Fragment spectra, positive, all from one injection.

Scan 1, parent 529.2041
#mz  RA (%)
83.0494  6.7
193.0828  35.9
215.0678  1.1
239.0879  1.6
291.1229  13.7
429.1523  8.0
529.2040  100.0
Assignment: Likely Neohelmanthicin A, CC=C(C)C(=O)OC(c1cc(OC)c2c(c1)OCO2)C(C)OC(=O)C(C)(O)C(C)OC(=O)C(C)=CC (C26H34O10, [M+Na]+). Likely class: Benzodioxoles. Observed at 3.3 min.
Assigned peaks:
- 529.2040 precursor
- 291.1229 C16H19O5+ (*C(C)C(OC(=O)C(C)=CC)c1cc(OC)c2c(c1)OCO2)
- 239.0879 C10H16NaO5+
- 193.0828 C9H14NaO3+
- 83.0494 C5H7O+ (*C(=O)C(C)=CC)
Chance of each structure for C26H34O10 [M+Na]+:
- Neohelmanthicin A, CC=C(C)C(=O)OC(c1cc(OC)c2c(c1)OCO2)C(C)OC(=O)C(C)(O)C(C)OC(=O)C(C)=CC 0.72
- CC=C(C)C(=O)OC(c1cc(OC)c2c(c1)OCO2)C(C)OC(=O)C(C)(OC(=O)C(C)=CC)C(C)O 0.03
- something else 0.25

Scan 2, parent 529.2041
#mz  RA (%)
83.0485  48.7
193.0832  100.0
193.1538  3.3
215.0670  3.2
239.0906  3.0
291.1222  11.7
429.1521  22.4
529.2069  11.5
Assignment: Likely Neohelmanthicin A, CC=C(C)C(=O)OC(c1cc(OC)c2c(c1)OCO2)C(C)OC(=O)C(C)(O)C(C)OC(=O)C(C)=CC (C26H34O10, [M+Na]+). Likely class: Benzodioxoles. Observed at 3.3 min.
Assigned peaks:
- 529.2069 precursor
- 291.1222 C16H19O5+ (*C(C)C(OC(=O)C(C)=CC)c1cc(OC)c2c(c1)OCO2)
- 193.0832 C9H14NaO3+
- 83.0485 C5H7O+ (*C(=O)C(C)=CC)
Chance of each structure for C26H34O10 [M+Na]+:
- Neohelmanthicin A, CC=C(C)C(=O)OC(c1cc(OC)c2c(c1)OCO2)C(C)OC(=O)C(C)(O)C(C)OC(=O)C(C)=CC 0.73
- CC=C(C)C(=O)OC(c1cc(OC)c2c(c1)OCO2)C(C)OC(=O)C(C)(OC(=O)C(C)=CC)C(C)O 0.03
- something else 0.24

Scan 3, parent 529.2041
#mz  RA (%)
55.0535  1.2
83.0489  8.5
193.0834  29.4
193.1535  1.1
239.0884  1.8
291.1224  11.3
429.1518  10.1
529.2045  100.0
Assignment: Likely Neohelmanthicin A, CC=C(C)C(=O)OC(c1cc(OC)c2c(c1)OCO2)C(C)OC(=O)C(C)(O)C(C)OC(=O)C(C)=CC (C26H34O10, [M+Na]+). Likely class: Benzodioxoles. Observed at 3.3 min.
Assigned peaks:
- 529.2045 precursor
- 291.1224 C16H19O5+ (*C(C)C(OC(=O)C(C)=CC)c1cc(OC)c2c(c1)OCO2)
- 239.0884 C10H16NaO5+
- 193.0834 C9H14NaO3+
- 83.0489 C5H7O+ (*C(=O)C(C)=CC)
Chance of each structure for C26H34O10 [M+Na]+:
- Neohelmanthicin A, CC=C(C)C(=O)OC(c1cc(OC)c2c(c1)OCO2)C(C)OC(=O)C(C)(O)C(C)OC(=O)C(C)=CC 0.73
- CC=C(C)C(=O)OC(c1cc(OC)c2c(c1)OCO2)C(C)OC(=O)C(C)(OC(=O)C(C)=CC)C(C)O 0.03
- something else 0.24

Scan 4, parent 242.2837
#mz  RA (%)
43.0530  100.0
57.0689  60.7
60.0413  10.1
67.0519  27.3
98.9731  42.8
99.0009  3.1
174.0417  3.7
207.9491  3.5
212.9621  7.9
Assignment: Ion formula C16H36N+; adduct and structure open. Likely class: Organonitrogen compounds. This scan alone may not settle the call. Observed at 3.3 min.
Assigned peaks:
- 57.0689 C4H9+
- 43.0530 C3H7+

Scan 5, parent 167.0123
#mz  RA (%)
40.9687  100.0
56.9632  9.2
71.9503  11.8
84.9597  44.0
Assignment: Reads as inorganic or metal-containing ion. Observed at 3.3 min.

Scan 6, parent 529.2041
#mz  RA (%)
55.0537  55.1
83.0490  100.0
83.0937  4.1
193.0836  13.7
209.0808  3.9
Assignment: [M+Na]+ of C26H34O10; best candidate, uncertain: Neohelmanthicin A, CC=C(C)C(=O)OC(c1cc(OC)c2c(c1)OCO2)C(C)OC(=O)C(C)(O)C(C)OC(=O)C(C)=CC. Observed at 3.3 min.
Assigned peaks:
- 193.0836 C9H14NaO3+
- 83.0490 C5H7O+
- 55.0537 C4H7+
Chance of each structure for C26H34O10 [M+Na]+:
- Neohelmanthicin A, CC=C(C)C(=O)OC(c1cc(OC)c2c(c1)OCO2)C(C)OC(=O)C(C)(O)C(C)OC(=O)C(C)=CC 0.60
- something else 0.40

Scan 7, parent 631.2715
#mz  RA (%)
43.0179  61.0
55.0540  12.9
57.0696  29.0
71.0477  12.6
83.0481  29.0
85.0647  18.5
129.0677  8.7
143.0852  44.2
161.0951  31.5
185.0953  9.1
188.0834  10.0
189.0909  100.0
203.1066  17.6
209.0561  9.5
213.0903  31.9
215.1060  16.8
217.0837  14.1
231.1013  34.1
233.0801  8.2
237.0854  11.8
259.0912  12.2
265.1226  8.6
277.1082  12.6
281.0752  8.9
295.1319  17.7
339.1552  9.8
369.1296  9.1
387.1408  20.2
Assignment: Tentative composition C31H44NaO12+. This scan alone may not settle the call. Observed at 3.2 min.
Assigned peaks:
- 339.1552 C19H24NaO4+
- 295.1319 C19H19O3+
- 277.1082 C15H17O5+
- 265.1226 C18H17O2+
- 233.0801 C13H13O4+
- 231.1013 C14H15O3+
- 215.1060 C14H15O2+
- 213.0903 C14H13O2+
- 209.0561 C12H10NaO2+
- 203.1066 C13H15O2+
- 189.0909 C12H13O2+
- 188.0834 C12H12O2+•
- 185.0953 C13H13O+
- 161.0951 C11H13O+
- 143.0852 C11H11+
- 85.0647 C5H9O+
- 83.0481 C5H7O+
- 57.0696 C4H9+
- 55.0540 C4H7+
- 43.0179 C2H3O+

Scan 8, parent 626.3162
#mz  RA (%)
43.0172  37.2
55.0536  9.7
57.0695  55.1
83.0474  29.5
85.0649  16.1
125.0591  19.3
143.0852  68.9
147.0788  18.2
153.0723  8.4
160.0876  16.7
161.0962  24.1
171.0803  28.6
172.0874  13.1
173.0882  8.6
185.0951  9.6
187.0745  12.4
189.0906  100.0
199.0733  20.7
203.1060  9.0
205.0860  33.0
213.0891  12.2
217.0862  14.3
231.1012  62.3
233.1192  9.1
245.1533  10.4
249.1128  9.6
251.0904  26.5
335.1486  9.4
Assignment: Tentatively CC=C(C)C(=O)OC1C(C)=C2C(C1OC(=O)CCCC)C(C)(OC(C)=O)CC(OC(=O)CCC)C1(O)C2OC(=O)C1(C)O or a related isomer (C31H44O12, [M+NH4]+). Likely class: Carboxylic acids and derivatives. Observed at 3.2 min.
Assigned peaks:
- 335.1486 C18H23O6+
- 251.0904 C13H15O5+
- 249.1128 C14H17O4+
- 245.1533 C16H21O2+
- 231.1012 C14H15O3+
- 217.0862 C13H13O3+
- 213.0891 C14H13O2+
- 205.0860 C12H13O3+
- 203.1060 C13H15O2+
- 199.0733 C13H11O2+
- 189.0906 C12H13O2+
- 187.0745 C12H11O2+
- 185.0951 C13H13O+
- 172.0874 C12H12O+•
- 171.0803 C12H11O+
- 161.0962 C11H13O+
- 160.0876 C11H12O+•
- 143.0852 C11H11+
- 125.0591 C7H9O2+
- 85.0649 C5H9O+
- 57.0695 C4H9+
- 55.0536 C4H7+
- 43.0172 C2H3O+
Chance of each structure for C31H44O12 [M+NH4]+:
- CC=C(C)C(=O)OC1C(C)=C2C(C1OC(=O)CC(C)C)C(C)(OC(C)=O)CC(OC(=O)CCC)C1(O)C2OC(=O)C1(C)O 0.17
- CC=C(C)C(=O)OC1C(C)=C2C(C1OC(=O)CCCC)C(C)(OC(C)=O)CC(OC(=O)CCC)C1(O)C2OC(=O)C1(C)O 0.06
- something else 0.77

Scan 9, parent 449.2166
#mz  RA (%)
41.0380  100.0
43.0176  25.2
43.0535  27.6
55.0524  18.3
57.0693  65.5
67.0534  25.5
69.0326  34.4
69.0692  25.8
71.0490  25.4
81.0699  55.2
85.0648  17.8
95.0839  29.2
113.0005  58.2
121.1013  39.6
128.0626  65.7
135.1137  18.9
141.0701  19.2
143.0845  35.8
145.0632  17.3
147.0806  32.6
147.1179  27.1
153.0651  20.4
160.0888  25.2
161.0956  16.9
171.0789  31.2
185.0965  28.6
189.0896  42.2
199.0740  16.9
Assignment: Tentative composition C24H33O8+. Observed at 3.3 min.
Assigned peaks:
- 199.0740 C13H11O2+
- 189.0896 C12H13O2+
- 185.0965 C13H13O+
- 171.0789 C12H11O+
- 161.0956 C11H13O+
- 160.0888 C11H12O+•
- 147.0806 C10H11O+
- 143.0845 C11H11+
- 141.0701 C11H9+
- 128.0626 C10H8+•
- 121.1013 C9H13+
- 85.0648 C5H9O+
- 81.0699 C6H9+
- 71.0490 C4H7O+
- 69.0692 C5H9+
- 69.0326 C4H5O+
- 67.0534 C5H7+
- 57.0693 C4H9+
- 43.0535 C3H7+
- 43.0176 C2H3O+
- 41.0380 C3H5+

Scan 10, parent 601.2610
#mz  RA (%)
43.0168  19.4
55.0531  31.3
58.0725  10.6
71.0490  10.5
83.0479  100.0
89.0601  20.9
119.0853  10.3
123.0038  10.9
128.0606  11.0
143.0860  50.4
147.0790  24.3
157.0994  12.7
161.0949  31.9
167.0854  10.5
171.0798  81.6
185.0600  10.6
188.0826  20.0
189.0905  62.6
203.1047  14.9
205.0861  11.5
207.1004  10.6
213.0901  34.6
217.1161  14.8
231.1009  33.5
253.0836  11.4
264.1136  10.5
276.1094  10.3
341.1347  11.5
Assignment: Ion C30H42NaO11+, likely [M+Na]+ of C30H42O11; structure open. This scan alone may not settle the call. Observed at 3.4 min.
Assigned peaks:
- 341.1347 C18H22NaO5+
- 276.1094 C17H17NaO2+•
- 264.1136 C18H16O2+•
- 231.1009 C14H15O3+
- 213.0901 C14H13O2+
- 207.1004 C12H15O3+
- 205.0861 C12H13O3+
- 189.0905 C12H13O2+
- 188.0826 C12H12O2+•
- 185.0600 C12H9O2+
- 171.0798 C12H11O+
- 167.0854 C13H11+
- 161.0949 C11H13O+
- 147.0790 C10H11O+
- 143.0860 C11H11+
- 128.0606 C10H8+•
- 123.0038 C4H4NaO3+
- 119.0853 C9H11+
- 89.0601 C4H9O2+
- 83.0479 C5H7O+
- 71.0490 C4H7O+
- 55.0531 C4H7+
- 43.0168 C2H3O+

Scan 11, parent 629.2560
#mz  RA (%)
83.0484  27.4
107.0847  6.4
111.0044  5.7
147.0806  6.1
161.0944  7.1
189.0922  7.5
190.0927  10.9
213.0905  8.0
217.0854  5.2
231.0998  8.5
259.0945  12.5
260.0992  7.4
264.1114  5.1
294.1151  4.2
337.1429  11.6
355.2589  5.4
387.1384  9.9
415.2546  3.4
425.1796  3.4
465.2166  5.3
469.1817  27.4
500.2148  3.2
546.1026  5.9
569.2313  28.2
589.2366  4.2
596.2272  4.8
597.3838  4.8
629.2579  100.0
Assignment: Tentative composition C31H42NaO12+. Observed at 3.2 min.
Assigned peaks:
- 629.2579 precursor
- 569.2313 C29H38NaO10+ (C2H4O2 lost)
- 387.1384 C19H24NaO7+
- 355.2589 C22H36NaO2+
- 337.1429 C21H21O4+
- 264.1114 C16H17NaO2+•
- 217.0854 C13H13O3+
- 213.0905 C14H13O2+
- 161.0944 C9H14NaO+
- 147.0806 C10H11O+
- 111.0044 C3H4NaO3+
- 107.0847 C8H11+
- 83.0484 C5H7O+

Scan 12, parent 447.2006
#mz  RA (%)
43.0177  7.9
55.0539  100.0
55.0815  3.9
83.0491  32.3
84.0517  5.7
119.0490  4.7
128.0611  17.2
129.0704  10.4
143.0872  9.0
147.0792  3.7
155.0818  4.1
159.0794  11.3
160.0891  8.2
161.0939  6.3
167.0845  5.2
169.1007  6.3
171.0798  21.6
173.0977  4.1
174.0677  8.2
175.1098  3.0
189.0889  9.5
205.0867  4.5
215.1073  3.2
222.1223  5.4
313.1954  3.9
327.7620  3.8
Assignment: Ion C24H31O8+, likely [M+H]+ of C24H30O8; structure open. Observed at 3.1 min.
Assigned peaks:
- 205.0867 C12H13O3+
- 171.0798 C12H11O+
- 169.1007 C13H13+
- 167.0845 C13H11+
- 159.0794 C11H11O+
- 129.0704 C10H9+
- 128.0611 C10H8+•
- 119.0490 C8H7O+
- 83.0491 C5H7O+
- 55.0539 C4H7+
- 43.0177 C2H3O+

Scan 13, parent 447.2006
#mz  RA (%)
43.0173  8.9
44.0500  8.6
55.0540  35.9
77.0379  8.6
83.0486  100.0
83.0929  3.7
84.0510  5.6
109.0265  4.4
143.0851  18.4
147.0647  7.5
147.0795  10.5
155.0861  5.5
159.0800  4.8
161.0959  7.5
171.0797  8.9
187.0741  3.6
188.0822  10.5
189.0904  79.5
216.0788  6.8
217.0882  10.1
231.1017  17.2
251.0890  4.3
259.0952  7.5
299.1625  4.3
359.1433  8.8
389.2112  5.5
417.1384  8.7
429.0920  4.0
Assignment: Ion C24H31O8+, likely [M+H]+ of C24H30O8; structure open. Observed at 3.1 min.
Assigned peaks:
- 299.1625 C19H23O3+
- 259.0952 C15H15O4+
- 251.0890 C13H15O5+
- 231.1017 C14H15O3+
- 189.0904 C12H13O2+
- 188.0822 C12H12O2+•
- 171.0797 C12H11O+
- 161.0959 C11H13O+
- 159.0800 C11H11O+
- 155.0861 C12H11+
- 147.0795 C10H11O+
- 147.0647 C6H11O4+
- 143.0851 C11H11+
- 83.0486 C5H7O+
- 77.0379 C6H5+
- 55.0540 C4H7+
- 43.0173 C2H3O+

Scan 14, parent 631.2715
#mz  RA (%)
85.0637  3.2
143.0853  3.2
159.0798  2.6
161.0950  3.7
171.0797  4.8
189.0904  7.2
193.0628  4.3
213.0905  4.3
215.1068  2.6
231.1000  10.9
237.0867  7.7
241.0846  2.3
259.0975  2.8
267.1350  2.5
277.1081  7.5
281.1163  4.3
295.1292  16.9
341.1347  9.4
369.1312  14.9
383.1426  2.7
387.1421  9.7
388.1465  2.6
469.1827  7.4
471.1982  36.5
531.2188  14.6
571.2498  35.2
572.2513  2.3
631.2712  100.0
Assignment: Tentatively CC=C(C)C(=O)OC1C(C)=C2C(C1OC(=O)CC(C)C)C(C)(OC(C)=O)CC(OC(=O)CCC)C1(O)C2OC(=O)C1(C)O or a related isomer (C31H44O12, [M+Na]+). Observed at 3.2 min.
Assigned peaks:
- 631.2712 precursor
- 571.2498 C29H40NaO10+ (C2H4O2 lost)
- 469.1827 C24H30NaO8+
- 383.1426 C20H24NaO6+
- 341.1347 C18H22NaO5+
- 295.1292 C17H20NaO3+
- 281.1163 C18H17O3+
- 277.1081 C15H17O5+
- 267.1350 C16H20NaO2+
- 259.0975 C15H15O4+
- 237.0867 C14H14NaO2+
- 215.1068 C14H15O2+
- 213.0905 C14H13O2+
- 189.0904 C12H13O2+
- 171.0797 C12H11O+
- 161.0950 C11H13O+
- 159.0798 C11H11O+
- 143.0853 C11H11+
- 85.0637 C5H9O+
Chance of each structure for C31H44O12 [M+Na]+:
- CC=C(C)C(=O)OC1C(C)=C2C(C1OC(=O)CC(C)C)C(C)(OC(C)=O)CC(OC(=O)CCC)C1(O)C2OC(=O)C1(C)O 0.13
- CC=C(C)C(=O)OC1C(C)=C2C(C1OC(=O)CCCC)C(C)(OC(C)=O)CC(OC(=O)CCC)C1(O)C2OC(=O)C1(C)O 0.07
- CC=C(C)C(=O)OC1C(C)=C2C(C1OC(=O)CCC)C(C)(OC(C)=O)CC(OC(=O)C(C)CC)C1(O)C2OC(=O)C1(C)O (in silico) 0.05
- something else 0.75

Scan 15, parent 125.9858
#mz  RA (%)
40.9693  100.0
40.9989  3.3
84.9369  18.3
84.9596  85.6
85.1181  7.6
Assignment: Reads as inorganic or metal-containing ion. This scan alone may not settle the call. Observed at 3.2 min.

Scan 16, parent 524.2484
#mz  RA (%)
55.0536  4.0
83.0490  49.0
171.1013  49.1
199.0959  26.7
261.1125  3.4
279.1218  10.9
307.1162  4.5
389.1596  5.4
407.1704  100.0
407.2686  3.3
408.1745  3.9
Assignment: [M+NH4]+ of C26H34O10; best candidate, uncertain: Neohelmanthicin A, CC=C(C)C(=O)OC(c1cc(OC)c2c(c1)OCO2)C(C)OC(=O)C(C)(O)C(C)OC(=O)C(C)=CC. Likely class: Benzodioxoles. Observed at 3.3 min.
Assigned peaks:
- 407.1704 C21H27O8+
- 389.1596 C21H25O7+
- 307.1162 C16H19O6+
- 279.1218 C15H19O5+
- 199.0959 C10H15O4+
- 171.1013 C9H15O3+
- 83.0490 C5H7O+
- 55.0536 C4H7+
Chance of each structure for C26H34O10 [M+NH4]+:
- Neohelmanthicin A, CC=C(C)C(=O)OC(c1cc(OC)c2c(c1)OCO2)C(C)OC(=O)C(C)(O)C(C)OC(=O)C(C)=CC 0.53
- CC=C(C)C(=O)OC(c1cc(OC)c2c(c1)OCO2)C(C)OC(=O)C(C)(OC(=O)C(C)=CC)C(C)O 0.04
- something else 0.43

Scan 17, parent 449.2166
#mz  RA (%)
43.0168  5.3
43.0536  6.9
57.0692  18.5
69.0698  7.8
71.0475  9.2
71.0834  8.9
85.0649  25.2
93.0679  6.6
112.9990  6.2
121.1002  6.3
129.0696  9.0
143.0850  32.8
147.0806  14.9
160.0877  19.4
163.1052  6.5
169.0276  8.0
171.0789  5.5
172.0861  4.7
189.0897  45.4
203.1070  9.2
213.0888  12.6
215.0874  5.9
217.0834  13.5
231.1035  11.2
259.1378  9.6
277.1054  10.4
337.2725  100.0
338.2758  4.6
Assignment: Tentative composition C24H33O8+. Observed at 3.2 min.
Assigned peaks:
- 277.1054 C15H17O5+
- 213.0888 C14H13O2+
- 203.1070 C13H15O2+
- 189.0897 C12H13O2+
- 171.0789 C12H11O+
- 160.0877 C11H12O+•
- 147.0806 C10H11O+
- 143.0850 C11H11+
- 129.0696 C10H9+
- 121.1002 C9H13+
- 85.0649 C5H9O+
- 69.0698 C5H9+
- 57.0692 C4H9+
- 43.0536 C3H7+
- 43.0168 C2H3O+

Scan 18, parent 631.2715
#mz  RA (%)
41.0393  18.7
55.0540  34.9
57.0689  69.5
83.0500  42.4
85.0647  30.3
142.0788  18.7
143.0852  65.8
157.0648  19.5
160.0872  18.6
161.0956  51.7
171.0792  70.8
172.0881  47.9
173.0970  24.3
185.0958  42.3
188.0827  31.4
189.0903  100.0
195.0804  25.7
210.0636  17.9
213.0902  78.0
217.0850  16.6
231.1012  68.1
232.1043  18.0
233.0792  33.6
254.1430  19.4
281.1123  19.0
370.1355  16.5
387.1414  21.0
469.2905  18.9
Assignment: Tentative composition C31H44NaO12+. This scan alone may not settle the call. Observed at 3.2 min.
Assigned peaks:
- 370.1355 C19H23NaO6+•
- 281.1123 C16H18NaO3+
- 231.1012 C14H15O3+
- 217.0850 C13H13O3+
- 213.0902 C14H13O2+
- 210.0636 C12H11NaO2+•
- 195.0804 C14H11O+
- 189.0903 C12H13O2+
- 188.0827 C12H12O2+•
- 185.0958 C13H13O+
- 172.0881 C12H12O+•
- 171.0792 C12H11O+
- 161.0956 C11H13O+
- 160.0872 C11H12O+•
- 157.0648 C11H9O+
- 143.0852 C11H11+
- 85.0647 C5H9O+
- 83.0500 C5H7O+
- 57.0689 C4H9+
- 55.0540 C4H7+
- 41.0393 C3H5+

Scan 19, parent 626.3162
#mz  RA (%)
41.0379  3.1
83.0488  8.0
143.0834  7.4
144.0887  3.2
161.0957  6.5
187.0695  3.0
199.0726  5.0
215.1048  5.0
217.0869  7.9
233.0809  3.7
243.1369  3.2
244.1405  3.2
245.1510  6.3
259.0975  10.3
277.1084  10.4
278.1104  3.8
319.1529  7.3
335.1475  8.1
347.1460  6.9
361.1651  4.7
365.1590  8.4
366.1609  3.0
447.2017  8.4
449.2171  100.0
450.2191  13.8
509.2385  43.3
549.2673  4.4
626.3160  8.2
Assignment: Tentatively CC=C(C)C(=O)OC1C(C)=C2C(C1OC(=O)CCCC)C(C)(OC(C)=O)CC(OC(=O)CCC)C1(O)C2OC(=O)C1(C)O or a related isomer (C31H44O12, [M+NH4]+). Likely class: Carboxylic acids and derivatives. Observed at 3.2 min.
Assigned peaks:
- 626.3160 precursor
- 549.2673 C29H41O10+ (C2H7NO2 lost)
- 509.2385 C26H37O10+
- 449.2171 C24H33O8+
- 447.2017 C24H31O8+
- 365.1590 C19H25O7+
- 361.1651 C20H25O6+
- 347.1460 C19H23O6+
- 335.1475 C18H23O6+
- 319.1529 C18H23O5+
- 277.1084 C18H15NO2+•
- 259.0975 C15H15O4+
- 217.0869 C13H13O3+
- 215.1048 C14H15O2+
- 161.0957 C11H13O+
- 83.0488 C5H7O+
Chance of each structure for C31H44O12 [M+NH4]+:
- CC=C(C)C(=O)OC1C(C)=C2C(C1OC(=O)CC(C)C)C(C)(OC(C)=O)CC(OC(=O)CCC)C1(O)C2OC(=O)C1(C)O 0.09
- CC=C(C)C(=O)OC1C(C)=C2C(C1OC(=O)CCCC)C(C)(OC(C)=O)CC(OC(=O)CCC)C1(O)C2OC(=O)C1(C)O 0.05
- something else 0.86

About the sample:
Species: Thapsia garganica
Preparation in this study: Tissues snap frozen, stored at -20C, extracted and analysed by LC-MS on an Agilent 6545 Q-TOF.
Study: Thapsia Chemical Defense
MassIVE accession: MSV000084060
